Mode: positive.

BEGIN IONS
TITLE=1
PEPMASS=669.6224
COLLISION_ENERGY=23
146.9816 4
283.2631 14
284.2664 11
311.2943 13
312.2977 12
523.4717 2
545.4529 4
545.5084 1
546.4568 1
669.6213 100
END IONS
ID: Composition C41H82NO5+; not identified further. What was isolated is the M+1 isotope of that ion. Retention 415 s.

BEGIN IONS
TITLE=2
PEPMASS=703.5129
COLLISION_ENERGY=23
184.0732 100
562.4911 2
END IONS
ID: Ion formula probably C38H73NO8P+. What was isolated is the M+1 isotope of that ion. The spectrum may be mixed. Retention 416 s.

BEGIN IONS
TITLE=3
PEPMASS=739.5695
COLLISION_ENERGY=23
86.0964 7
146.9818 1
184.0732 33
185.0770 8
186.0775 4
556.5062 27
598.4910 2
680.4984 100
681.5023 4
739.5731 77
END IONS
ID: Likely formula C40H81N2O6P ([M+Na]+, ion C40H81N2NaO6P+). Class: Sphingolipids. Retention 421 s.
Assigned peaks: m/z 739.5731 C40H81N2NaO6P+ (precursor) | m/z 680.4984 C37H72NNaO6P+ | m/z 556.5062 C35H67NNaO2+ | m/z 86.0964 C5H12N+

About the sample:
Organism or sample type: Homo sapiens
Mass spectrometer: Thermo Orbitrap Exploris 240
Preparation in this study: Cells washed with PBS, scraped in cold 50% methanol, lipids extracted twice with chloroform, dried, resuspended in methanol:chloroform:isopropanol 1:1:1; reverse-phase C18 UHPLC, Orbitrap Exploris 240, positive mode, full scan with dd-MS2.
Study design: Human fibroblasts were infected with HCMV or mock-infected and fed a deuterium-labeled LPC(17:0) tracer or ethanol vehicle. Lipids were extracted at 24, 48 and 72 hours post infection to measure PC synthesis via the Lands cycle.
Strain: HFF-hTERT fibroblasts
Treatment: mock infection
Material: cultured fibroblast cells
Time: 24 hours post infection
Title: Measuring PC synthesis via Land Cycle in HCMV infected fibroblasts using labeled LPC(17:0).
